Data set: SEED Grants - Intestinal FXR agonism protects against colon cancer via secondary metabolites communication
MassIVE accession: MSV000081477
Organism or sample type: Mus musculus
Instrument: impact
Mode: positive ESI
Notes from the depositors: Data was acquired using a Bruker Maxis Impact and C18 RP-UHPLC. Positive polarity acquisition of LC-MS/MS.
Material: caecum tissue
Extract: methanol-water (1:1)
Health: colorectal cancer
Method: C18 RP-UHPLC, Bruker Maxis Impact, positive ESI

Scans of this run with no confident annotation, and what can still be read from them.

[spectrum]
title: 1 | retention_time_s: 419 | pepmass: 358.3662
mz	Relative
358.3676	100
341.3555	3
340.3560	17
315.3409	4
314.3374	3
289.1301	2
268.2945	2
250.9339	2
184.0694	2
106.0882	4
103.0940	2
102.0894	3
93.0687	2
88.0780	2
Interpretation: Best ion formula, uncertain: C22H48NO2+.

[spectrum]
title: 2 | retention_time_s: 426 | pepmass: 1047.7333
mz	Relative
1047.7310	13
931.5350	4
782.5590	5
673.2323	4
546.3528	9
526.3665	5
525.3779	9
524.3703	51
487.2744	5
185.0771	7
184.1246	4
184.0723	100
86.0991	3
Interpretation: Best ion formula, uncertain: C52H109N2O14P2+. Likely class: Glycerophospholipids.

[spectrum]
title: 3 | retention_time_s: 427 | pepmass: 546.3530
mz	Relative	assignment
546.3520	18	C26H54NNaO7P+ (precursor)
544.3382	4
530.3547	4
489.2873	8
488.2833	33
487.2788	100	C23H45NaO7P+ (C3H9N lost)
363.2921	5
342.3071	6
341.3018	24	C21H41O3+
336.1806	4
251.1527	4
184.0735	17
146.9810	42	C2H5NaO4P+
104.1080	18	C5H14NO+
Interpretation: Tentatively the lipid LPC 18:0 (C26H54NO7P, [M+Na]+).

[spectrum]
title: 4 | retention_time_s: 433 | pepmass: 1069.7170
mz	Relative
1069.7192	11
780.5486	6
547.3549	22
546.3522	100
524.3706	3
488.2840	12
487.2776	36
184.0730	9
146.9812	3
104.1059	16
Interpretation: The ion is C52H108N2NaO14P2+. Much of the strong signal is not assigned to this ion.

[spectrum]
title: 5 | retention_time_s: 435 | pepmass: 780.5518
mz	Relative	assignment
780.5521	28	C42H80NNaO8P+ (precursor)
723.4913	6	C39H73NaO8P+ (C3H7N lost)
722.4792	8
721.4780	20	C39H71NaO8P+ (C3H9N lost)
599.4999	8
598.4893	11
597.4838	32
576.5026	5
575.5046	13
502.3315	4
185.0755	4
184.0723	100
164.9925	4
146.9812	35	C2H5NaO4P+
Interpretation: Best ion formula, uncertain: C42H80NNaO8P+.

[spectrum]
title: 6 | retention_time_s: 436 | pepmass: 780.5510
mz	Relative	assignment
780.5508	30	C42H80NNaO8P+ (precursor)
723.4898	7	C39H73NaO8P+ (C3H7N lost)
722.4811	10
721.4766	25	C39H71NaO8P+ (C3H9N lost)
599.4988	6
598.4859	13
597.4835	29
577.5132	5
576.5071	6
575.5027	17
478.3280	5
184.0722	100
164.9916	4	C2H7NaO5P+
146.9809	40	C2H5NaO4P+
Interpretation: Best ion formula, uncertain: C42H80NNaO8P+.

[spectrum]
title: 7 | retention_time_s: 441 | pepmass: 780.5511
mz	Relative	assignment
780.5503	87	C42H80NNaO8P+ (precursor)
723.4846	13
722.4803	33	C39H72NaO8P+•
721.4775	65	C39H71NaO8P+ (C3H9N lost)
599.4937	16
598.4885	36
597.4847	96
577.5159	11
576.5067	16
575.5014	46
478.3266	10
184.0725	94
164.9905	10
146.9810	100	C2H5NaO4P+
Interpretation: Best ion formula, uncertain: C42H80NNaO8P+.

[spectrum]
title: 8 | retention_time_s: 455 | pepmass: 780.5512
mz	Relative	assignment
780.5505	83
723.4838	10
722.4791	30
721.4777	69	C39H71NaO8P+ (C3H9N lost)
599.4951	10
598.4888	41
597.4848	91
576.5054	17
575.5032	47
502.3293	6
465.2360	7	C23H39NaO6P+
184.0727	24
164.9914	9	C2H7NaO5P+
146.9812	100	C2H5NaO4P+
Interpretation: Likely formula C42H80NO8P ([M+Na]+, ion C42H80NNaO8P+).

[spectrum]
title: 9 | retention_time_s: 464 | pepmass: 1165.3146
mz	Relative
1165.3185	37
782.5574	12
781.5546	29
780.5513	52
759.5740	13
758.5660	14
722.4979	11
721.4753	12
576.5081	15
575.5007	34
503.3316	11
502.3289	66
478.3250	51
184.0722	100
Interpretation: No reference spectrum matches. No confident formula.

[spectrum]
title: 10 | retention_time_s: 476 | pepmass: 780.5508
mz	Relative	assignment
780.5507	97	C42H80NNaO8P+ (precursor)
723.4856	9
722.4801	33
721.4767	76	C39H71NaO8P+ (C3H9N lost)
599.4944	9
598.4880	37
597.4843	98
577.5119	5
576.5063	17
575.5026	46
465.2368	8	C23H39NaO6P+
184.0720	6
164.9917	8	C2H7NaO5P+
146.9811	100	C2H5NaO4P+
Interpretation: Likely formula C42H80NO8P ([M+Na]+, ion C42H80NNaO8P+). Likely class: Glycerophospholipids.

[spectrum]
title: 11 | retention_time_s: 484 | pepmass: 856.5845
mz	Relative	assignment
856.5841	68	C48H84NNaO8P+ (precursor)
799.5255	13	C45H77NaO8P+ (C3H7N lost)
798.5121	21
797.5079	65	C45H75NaO8P+ (C3H9N lost)
674.5203	49
673.5140	100
651.5394	30
503.3280	13
502.3297	17
478.3338	13
283.0196	18
184.0727	54
164.9906	13
146.9821	55	C2H5NaO4P+
Interpretation: Tentatively the lipid PC 40:6 (C48H84NO8P, [M+Na]+).

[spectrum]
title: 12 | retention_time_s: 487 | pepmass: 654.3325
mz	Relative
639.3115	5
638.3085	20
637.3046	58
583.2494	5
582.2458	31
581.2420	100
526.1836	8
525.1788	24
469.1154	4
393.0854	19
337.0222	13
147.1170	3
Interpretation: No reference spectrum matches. Tentative formulas, best first: C42H44N3O4+, score 0.16. Precursor loses NH3 to 637.3046.

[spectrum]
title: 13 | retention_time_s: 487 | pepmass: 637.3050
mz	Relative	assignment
637.3043	21	C33H51O8P2+ (precursor)
583.2482	6
582.2455	29
581.2424	100	C29H43O8P2+ (C4H8 lost)
526.1835	12
525.1797	46	C25H35O8P2+
469.1171	11	C21H27O8P2+
394.0881	8
393.0855	48	C15H23O8P2+
338.0263	6
337.0230	46
295.1092	3
239.0456	7
147.1164	9	C11H15+
Interpretation: Best ion formula, uncertain: C33H51O8P2+.
Possible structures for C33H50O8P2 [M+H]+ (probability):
- CC(C)(C)c1ccc(OP2(=O)OCC3(CO2)COP(=O)(Oc2ccc(C(C)(C)C)cc2C(C)(C)C)OC3)c(C(C)(C)C)c1, p=47%
- none of these, p=53%

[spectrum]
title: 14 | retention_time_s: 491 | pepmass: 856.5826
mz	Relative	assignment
856.5825	68	C48H84NNaO8P+ (precursor)
799.5176	11	C45H77NaO8P+ (C3H7N lost)
798.5087	35
797.5074	76	C45H75NaO8P+ (C3H9N lost)
675.5267	18
674.5207	50
673.5153	100
652.5348	10	C37H76NNaO4P+
651.5366	18
513.2335	7	C27H39NaO6P+
502.3268	9
184.0734	32
164.9936	7
146.9805	57	C2H5NaO4P+
Interpretation: Tentatively the lipid PC 40:6 (C48H84NO8P, [M+Na]+).

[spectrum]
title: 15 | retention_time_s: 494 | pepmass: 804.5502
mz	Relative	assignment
804.5497	93	C44H80NNaO8P+ (precursor)
747.4872	14	C41H73NaO8P+ (C3H7N lost)
746.4801	25
745.4765	69	C41H71NaO8P+ (C3H9N lost)
623.4966	19
622.4888	39
621.4837	100
601.5145	7
600.5068	13
599.5026	34
465.2353	9	C23H39NaO6P+
184.0721	23
164.9911	11	C2H7NaO5P+
146.9812	83	C2H5NaO4P+
Interpretation: Likely formula C44H80NO8P ([M+Na]+, ion C44H80NNaO8P+).

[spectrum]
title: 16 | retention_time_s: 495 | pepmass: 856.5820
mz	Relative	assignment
856.5811	68
799.5166	10
798.5114	31
797.5074	69	C45H75NaO8P+ (C3H9N lost)
675.5273	13
674.5183	41
673.5162	100
652.5382	8
651.5370	15
513.2396	4
184.0721	7
146.9812	35	C2H5NaO4P+
Interpretation: Tentatively the lipid PC 40:6 (C48H84NO8P, [M+Na]+).

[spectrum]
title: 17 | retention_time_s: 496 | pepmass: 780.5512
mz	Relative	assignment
780.5507	27	C42H80NNaO8P+ (precursor)
722.4803	9
721.4774	22	C39H71NaO8P+ (C3H9N lost)
598.4877	11
597.4845	29
576.5062	5
575.5027	13
185.0758	4
184.0724	100
146.9812	29	C2H5NaO4P+
Interpretation: Best ion formula, uncertain: C42H80NNaO8P+.

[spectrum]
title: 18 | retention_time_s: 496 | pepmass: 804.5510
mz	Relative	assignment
804.5516	73	C44H80NNaO8P+ (precursor)
747.4902	14	C41H73NaO8P+ (C3H7N lost)
746.4800	22
745.4779	56	C41H71NaO8P+ (C3H9N lost)
623.4973	19
622.4880	41
621.4851	100
601.5165	8
600.5067	13
599.5024	34
465.2383	10
184.0718	26
164.9912	9	C2H7NaO5P+
146.9808	99	C2H5NaO4P+
Interpretation: Likely formula C44H80NO8P ([M+Na]+, ion C44H80NNaO8P+). Likely class: Glycerophospholipids.

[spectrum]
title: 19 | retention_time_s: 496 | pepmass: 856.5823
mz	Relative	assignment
856.5800	68	C48H84NNaO8P+ (precursor)
799.5137	13
798.5137	32
797.5086	66	C45H75NaO8P+ (C3H9N lost)
675.5295	15
674.5198	51	C39H74NNaO4P+
673.5162	100
652.5395	5
651.5361	16
513.2384	6	C27H39NaO6P+
469.2679	5
184.0721	18
164.9923	7	C2H7NaO5P+
146.9811	45	C2H5NaO4P+
Interpretation: Tentatively the lipid PC 40:6 (C48H84NO8P, [M+Na]+).

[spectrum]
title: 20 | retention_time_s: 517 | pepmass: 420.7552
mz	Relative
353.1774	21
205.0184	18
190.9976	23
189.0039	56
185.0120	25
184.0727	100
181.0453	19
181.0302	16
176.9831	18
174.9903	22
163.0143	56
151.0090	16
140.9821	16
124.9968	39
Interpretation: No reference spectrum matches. No confident formula.

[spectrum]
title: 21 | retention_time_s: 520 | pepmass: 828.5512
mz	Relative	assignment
828.5484	35	C46H80NNaO8P+ (precursor)
771.4911	4
770.4789	22	C43H72NaO8P+•
769.4768	30	C43H71NaO8P+ (C3H9N lost)
647.4857	6
646.4875	23
645.4844	59
623.5011	13
504.3405	4
502.3334	5
185.0760	5
184.0720	100
146.9807	22	C2H5NaO4P+
124.9979	4
Interpretation: Best ion formula, uncertain: C46H80NNaO8P+.

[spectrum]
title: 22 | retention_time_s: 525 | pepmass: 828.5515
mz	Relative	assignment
828.5507	48	C46H80NNaO8P+ (precursor)
771.4863	7	C43H73NaO8P+ (C3H7N lost)
770.4789	27
769.4763	59	C43H71NaO8P+ (C3H9N lost)
647.4909	8
646.4880	39
645.4847	90
624.5091	9
623.5026	16
478.3302	5
185.0749	7
184.0722	100
164.9915	6	C2H7NaO5P+
146.9813	32	C2H5NaO4P+
Interpretation: Best ion formula, uncertain: C46H80NNaO8P+. Likely class: Glycerophospholipids.

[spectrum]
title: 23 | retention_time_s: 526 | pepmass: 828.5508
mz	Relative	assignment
828.5505	44	C46H80NNaO8P+ (precursor)
771.4863	8	C43H73NaO8P+ (C3H7N lost)
770.4809	16
769.4772	45	C43H71NaO8P+ (C3H9N lost)
647.4940	11
646.4889	28
645.4856	73
624.5055	7
623.5040	17
513.2346	4	C27H39NaO6P+
478.3266	3
185.0749	4
184.0721	100
146.9804	33	C2H5NaO4P+
Interpretation: Best ion formula, uncertain: C46H80NNaO8P+.

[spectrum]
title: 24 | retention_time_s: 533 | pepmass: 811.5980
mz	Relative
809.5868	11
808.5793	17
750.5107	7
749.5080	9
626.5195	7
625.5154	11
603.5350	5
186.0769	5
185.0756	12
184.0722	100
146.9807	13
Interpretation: Tentatively the lipid PC 38:4 (C46H84NO8P, [M+H]+). What was isolated is the M+1 isotope of that ion.

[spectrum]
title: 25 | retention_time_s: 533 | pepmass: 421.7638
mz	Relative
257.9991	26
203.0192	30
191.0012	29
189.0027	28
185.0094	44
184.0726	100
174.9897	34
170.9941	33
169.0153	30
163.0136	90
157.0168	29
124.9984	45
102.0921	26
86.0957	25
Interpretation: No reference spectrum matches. No confident formula. Low-mass fragments fit 102.0921 C5H12NO+, 86.0957 C5H12N+.

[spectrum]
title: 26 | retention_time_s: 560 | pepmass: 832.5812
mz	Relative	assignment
832.5808	12	C46H84NNaO8P+ (precursor)
830.5687	5
774.5110	5
773.5088	11	C43H75NaO8P+ (C3H9N lost)
650.5182	7
649.5146	16
627.5334	3
185.0762	5
184.0722	100
146.9808	8	C2H5NaO4P+
Interpretation: Best ion formula, uncertain: C46H84NNaO8P+. Likely class: Glycerophospholipids.

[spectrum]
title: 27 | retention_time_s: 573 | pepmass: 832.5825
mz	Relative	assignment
832.5818	39	C46H84NNaO8P+ (precursor)
774.5101	12
773.5089	27	C43H75NaO8P+ (C3H9N lost)
651.5227	4
650.5186	21
649.5159	52
628.5397	4
627.5342	10
341.3003	6
185.0736	4
184.0725	100
146.9811	30	C2H5NaO4P+
Interpretation: Best ion formula, uncertain: C46H84NNaO8P+.

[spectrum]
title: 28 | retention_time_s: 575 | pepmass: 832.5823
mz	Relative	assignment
832.5808	48	C46H84NNaO8P+ (precursor)
775.5167	5
774.5110	18	C43H76NaO8P+•
773.5054	31	C43H75NaO8P+ (C3H9N lost)
651.5291	8
650.5207	20
649.5150	55
627.5331	11
341.3079	4
185.0767	4
184.0725	100
146.9809	30	C2H5NaO4P+
Interpretation: Best ion formula, uncertain: C46H84NNaO8P+.

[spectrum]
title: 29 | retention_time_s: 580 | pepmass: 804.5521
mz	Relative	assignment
804.5499	31	C46H79NO8P+ (precursor)
749.5042	9	C43H74O8P+ (C3H5N lost)
748.4963	7
747.4941	20	C43H72O8P+ (C3H7N lost)
746.4841	11	C43H71O8P+•
745.4775	28	C43H70O8P+ (C3H9N lost)
625.5162	14
623.5000	34
622.4902	24
621.4824	64
599.5007	14	C39H67O4+
184.0728	100
164.9904	6
146.9807	48
Interpretation: Likely the lipid PC 38:7 (C46H78NO8P, [M+H]+). This scan alone may not settle the call.
